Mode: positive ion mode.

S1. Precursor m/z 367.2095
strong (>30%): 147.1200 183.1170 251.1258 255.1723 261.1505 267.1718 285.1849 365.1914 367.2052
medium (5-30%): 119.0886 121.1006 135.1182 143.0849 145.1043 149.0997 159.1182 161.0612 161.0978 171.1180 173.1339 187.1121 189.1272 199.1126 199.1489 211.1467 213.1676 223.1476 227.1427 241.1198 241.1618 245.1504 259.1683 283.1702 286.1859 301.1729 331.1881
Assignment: Ion formula C20H31O6+; adduct and structure open. This scan alone may not settle the call. Eluted at 3.6 min.

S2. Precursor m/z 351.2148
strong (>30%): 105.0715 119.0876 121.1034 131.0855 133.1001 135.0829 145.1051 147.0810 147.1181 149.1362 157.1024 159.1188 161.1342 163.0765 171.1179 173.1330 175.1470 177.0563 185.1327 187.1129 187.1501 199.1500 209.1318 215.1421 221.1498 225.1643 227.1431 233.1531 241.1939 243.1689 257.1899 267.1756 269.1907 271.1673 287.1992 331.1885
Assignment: Ion formula C20H31O5+; adduct and structure open. This scan alone may not settle the call. Eluted at 3.8 min.

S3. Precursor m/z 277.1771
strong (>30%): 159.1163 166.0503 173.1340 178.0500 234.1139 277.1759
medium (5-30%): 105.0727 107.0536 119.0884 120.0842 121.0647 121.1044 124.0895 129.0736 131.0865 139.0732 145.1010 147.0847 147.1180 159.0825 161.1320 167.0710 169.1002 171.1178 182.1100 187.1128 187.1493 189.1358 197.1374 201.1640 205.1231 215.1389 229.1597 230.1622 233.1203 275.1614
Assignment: Not annotated. Eluted at 3.5 min.

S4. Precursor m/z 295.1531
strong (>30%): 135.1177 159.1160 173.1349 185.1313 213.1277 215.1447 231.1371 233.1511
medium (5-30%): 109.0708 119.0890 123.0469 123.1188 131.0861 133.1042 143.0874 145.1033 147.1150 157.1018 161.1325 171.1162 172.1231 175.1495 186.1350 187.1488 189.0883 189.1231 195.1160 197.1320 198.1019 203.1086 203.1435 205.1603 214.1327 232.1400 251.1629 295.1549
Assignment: Low-mass fragments fit 157.1018 C12H13+, 135.1177 C10H15+, 131.0861 C10H11+. Eluted at 3.7 min.

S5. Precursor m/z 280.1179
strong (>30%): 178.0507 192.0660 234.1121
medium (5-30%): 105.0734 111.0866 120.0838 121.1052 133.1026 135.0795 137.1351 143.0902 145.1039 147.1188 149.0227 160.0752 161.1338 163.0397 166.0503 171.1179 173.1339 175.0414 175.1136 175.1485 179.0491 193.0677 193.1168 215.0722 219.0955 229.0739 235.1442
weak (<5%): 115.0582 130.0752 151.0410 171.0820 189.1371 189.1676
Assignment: Ion C14H18NO5+, likely [M+H]+ of C14H17NO5; structure open. Eluted at 3.6 min.
Peaks:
  215.0722: C13H11O3+ loss of CH7NO2
  192.0660: C10H10NO3+ loss of C4H8O2
  179.0491: C13H7O+
  178.0507: C9H8NO3+
  175.1136: C12H15O+
  173.1339: C13H17+
  171.1179: C13H15+
  171.0820: C12H11O+
  166.0503: C8H8NO3+
  163.0397: C9H7O3+
  161.1338: C12H17+
  133.1026: C10H13+

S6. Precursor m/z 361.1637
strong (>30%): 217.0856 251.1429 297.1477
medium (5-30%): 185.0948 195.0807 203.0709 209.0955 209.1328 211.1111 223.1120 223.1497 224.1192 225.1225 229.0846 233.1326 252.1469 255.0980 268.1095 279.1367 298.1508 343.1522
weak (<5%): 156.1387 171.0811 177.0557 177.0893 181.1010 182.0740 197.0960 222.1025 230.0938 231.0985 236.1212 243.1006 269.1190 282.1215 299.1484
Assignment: Ion formula C20H25O6+; adduct and structure open. This scan alone may not settle the call. Eluted at 3.5 min.

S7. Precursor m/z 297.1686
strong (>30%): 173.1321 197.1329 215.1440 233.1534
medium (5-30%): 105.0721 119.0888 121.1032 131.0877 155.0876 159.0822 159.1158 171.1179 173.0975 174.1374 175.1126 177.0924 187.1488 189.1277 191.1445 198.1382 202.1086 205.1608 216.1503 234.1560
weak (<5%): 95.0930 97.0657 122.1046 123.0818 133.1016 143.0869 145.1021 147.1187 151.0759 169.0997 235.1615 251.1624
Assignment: Ion C16H25O5+, likely [M+H]+ of C16H24O5; structure open. Eluted at 3.8 min.
Peaks:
  233.1534: C15H21O2+ loss of CH2O2 + H2O
  215.1440: C15H19O+ loss of CH6O4
  205.1608: C14H21O+ loss of C2H4O4
  197.1329: C15H17+
  191.1445: C13H19O+
  189.1277: C13H17O+
  187.1488: C14H19+
  177.0924: C11H13O2+
  175.1126: C12H15O+
  171.1179: C13H15+
  159.0822: C11H11O+
  143.0869: C11H11+

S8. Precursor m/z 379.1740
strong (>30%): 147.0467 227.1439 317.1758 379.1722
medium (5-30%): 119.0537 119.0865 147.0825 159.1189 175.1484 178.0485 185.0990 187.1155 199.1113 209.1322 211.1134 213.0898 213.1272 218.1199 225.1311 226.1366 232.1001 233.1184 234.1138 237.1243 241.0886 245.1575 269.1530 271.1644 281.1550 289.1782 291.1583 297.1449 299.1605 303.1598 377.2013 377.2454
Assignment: Ion C20H27O7+, likely [M+H]+ of C20H26O7; structure open. Eluted at 3.7 min.

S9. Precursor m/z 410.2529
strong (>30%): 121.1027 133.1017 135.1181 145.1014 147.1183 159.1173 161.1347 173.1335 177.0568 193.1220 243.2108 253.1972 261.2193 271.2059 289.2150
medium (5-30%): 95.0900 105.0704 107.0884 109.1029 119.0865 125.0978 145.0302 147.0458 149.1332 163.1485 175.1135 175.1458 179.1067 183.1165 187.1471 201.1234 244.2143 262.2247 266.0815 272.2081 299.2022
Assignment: Best ion formula, uncertain: C22H36NO6+. Eluted at 3.7 min.
Peaks:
  299.2022: C20H27O2+
  271.2059: C19H27O+
  266.0815: C13H14O6+•
  253.1972: C19H25+
  243.2108: C18H27+
  179.1067: C11H15O2+
  175.1135: C12H15O+
  173.1335: C13H17+
  163.1485: C12H19+
  159.1173: C12H15+
  149.1332: C11H17+
  147.1183: C11H15+
  147.0458: C9H7O2+
  145.1014: C11H13+
  145.0302: C9H5O2+
  135.1181: C10H15+
  133.1017: C10H13+
  125.0978: C8H13O+
  121.1027: C9H13+
  119.0865: C9H11+
  105.0704: C8H9+

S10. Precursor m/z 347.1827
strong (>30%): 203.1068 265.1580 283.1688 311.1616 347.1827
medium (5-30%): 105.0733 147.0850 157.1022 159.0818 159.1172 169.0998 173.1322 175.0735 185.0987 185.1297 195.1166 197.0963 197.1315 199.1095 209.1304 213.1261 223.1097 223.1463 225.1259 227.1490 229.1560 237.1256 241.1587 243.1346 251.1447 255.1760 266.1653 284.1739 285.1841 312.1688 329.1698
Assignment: Losses from the precursor: CH2O2 + H2O to 283.1688. Low-mass fragments fit 159.1172 C12H15+, 157.1022 C12H13+. Eluted at 3.5 min.

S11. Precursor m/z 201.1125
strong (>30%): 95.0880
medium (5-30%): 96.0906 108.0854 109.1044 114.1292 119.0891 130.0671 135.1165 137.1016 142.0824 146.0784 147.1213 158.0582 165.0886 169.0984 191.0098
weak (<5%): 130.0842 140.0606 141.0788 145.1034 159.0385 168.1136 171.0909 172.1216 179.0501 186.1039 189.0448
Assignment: Best ion formula, uncertain: C10H17O4+. The call may need more than this one scan. Some main peaks are unassigned, so the spectrum may be mixed. Eluted at 3.6 min.

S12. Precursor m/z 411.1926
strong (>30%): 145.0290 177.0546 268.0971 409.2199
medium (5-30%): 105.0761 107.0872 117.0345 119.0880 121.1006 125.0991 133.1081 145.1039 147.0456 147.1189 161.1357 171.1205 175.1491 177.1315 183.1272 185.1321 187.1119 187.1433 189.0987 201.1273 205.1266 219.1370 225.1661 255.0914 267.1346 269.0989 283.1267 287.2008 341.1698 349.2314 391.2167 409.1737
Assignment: Ion C23H27N2O5+, likely [M+H]+ of C23H26N2O5; structure open. This scan alone may not settle the call. Eluted at 3.8 min.
Structure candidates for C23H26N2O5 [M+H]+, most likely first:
  COc1cc(C=CC(=O)NCCCCNC(=O)C=Cc2ccc(O)cc2)ccc1O: 0.11
  none of these: 0.89
Peaks:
  268.0971: C16H14NO3+
  267.1346: C13H19N2O4+
  225.1661: C17H21+
  201.1273: C14H17O+
  187.1119: C13H15O+
  177.0546: C10H9O3+
  175.1491: C13H19+
  147.0456: C9H7O2+
  145.0290: C9H5O2+
  117.0345: C8H5O+
  107.0872: C8H11+

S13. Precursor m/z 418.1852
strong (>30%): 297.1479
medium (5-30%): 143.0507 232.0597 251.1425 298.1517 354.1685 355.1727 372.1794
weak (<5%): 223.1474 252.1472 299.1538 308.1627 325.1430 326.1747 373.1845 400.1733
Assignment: Best ion formula, uncertain: C22H28NO7+. This scan alone may not settle the call. Eluted at 3.9 min.

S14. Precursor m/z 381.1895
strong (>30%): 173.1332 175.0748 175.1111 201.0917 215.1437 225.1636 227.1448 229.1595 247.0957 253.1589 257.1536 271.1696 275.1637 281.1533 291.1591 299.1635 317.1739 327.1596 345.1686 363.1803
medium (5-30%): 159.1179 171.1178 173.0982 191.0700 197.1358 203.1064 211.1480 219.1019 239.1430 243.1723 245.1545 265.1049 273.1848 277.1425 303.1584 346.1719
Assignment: Ion C20H29O7+, likely [M+H]+ of C20H28O7; structure open. Eluted at 3.8 min.
Peaks:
  363.1803: C20H27O6+ loss of H2O
  327.1596: C20H23O4+ loss of 3 H2O
  291.1591: C17H23O4+ loss of C3H6O3
  281.1533: C19H21O2+
  275.1637: C17H23O3+
  273.1848: C18H25O2+
  271.1696: C18H23O2+
  257.1536: C17H21O2+
  253.1589: C18H21O+
  245.1545: C16H21O2+
  239.1430: C17H19O+
  229.1595: C16H21O+
  227.1448: C16H19O+
  225.1636: C17H21+
  219.1019: C13H15O3+
  215.1437: C15H19O+
  211.1480: C16H19+
  203.1064: C13H15O2+
  201.0917: C13H13O2+
  191.0700: C11H11O3+
  173.1332: C13H17+
  173.0982: C12H13O+
  171.1178: C13H15+
  159.1179: C12H15+

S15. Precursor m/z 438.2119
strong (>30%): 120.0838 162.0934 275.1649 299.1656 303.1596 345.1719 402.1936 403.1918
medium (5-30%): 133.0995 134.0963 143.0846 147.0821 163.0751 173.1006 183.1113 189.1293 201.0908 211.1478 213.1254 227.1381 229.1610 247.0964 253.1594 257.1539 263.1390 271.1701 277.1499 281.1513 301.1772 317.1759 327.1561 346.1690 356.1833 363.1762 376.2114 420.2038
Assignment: Ion formula C22H32NO8+; adduct and structure open. This scan alone may not settle the call. Eluted at 3.5 min.
Peaks:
  420.2038: C22H30NO7+ loss of H2O
  402.1936: C22H28NO6+ loss of 2 H2O
  356.1833: C18H28O7+•
  346.1690: C19H24NO5+ loss of C3H8O3
  345.1719: C20H25O5+ loss of C2H7NO3
  317.1759: C19H25O4+
  303.1596: C18H23O4+
  299.1656: C19H23O3+
  275.1649: C17H23O3+
  271.1701: C18H23O2+
  257.1539: C17H21O2+
  253.1594: C18H21O+
  247.0964: C14H15O4+
  229.1610: C16H21O+
  211.1478: C16H19+
  201.0908: C13H13O2+
  189.1293: C13H17O+
  147.0821: C10H11O+

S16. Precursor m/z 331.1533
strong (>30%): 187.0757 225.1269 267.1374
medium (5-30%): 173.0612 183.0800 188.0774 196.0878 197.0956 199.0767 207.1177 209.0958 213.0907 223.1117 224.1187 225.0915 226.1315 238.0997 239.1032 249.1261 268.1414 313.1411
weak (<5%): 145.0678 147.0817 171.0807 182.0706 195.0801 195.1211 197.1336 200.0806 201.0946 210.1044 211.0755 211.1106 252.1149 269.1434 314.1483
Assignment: Ion formula C19H23O5+; adduct and structure open. This scan alone may not settle the call. Eluted at 3.6 min.

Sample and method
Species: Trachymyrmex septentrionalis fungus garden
MS platform: maXis
This injection: time: day 2; treatment: untreated (dry); material: fungus garden; extract: dichloromethane:methanol 2:1
Title: Trachymyrmex septentrionalis fungus garden - time-course colonization with JKS1884
MassIVE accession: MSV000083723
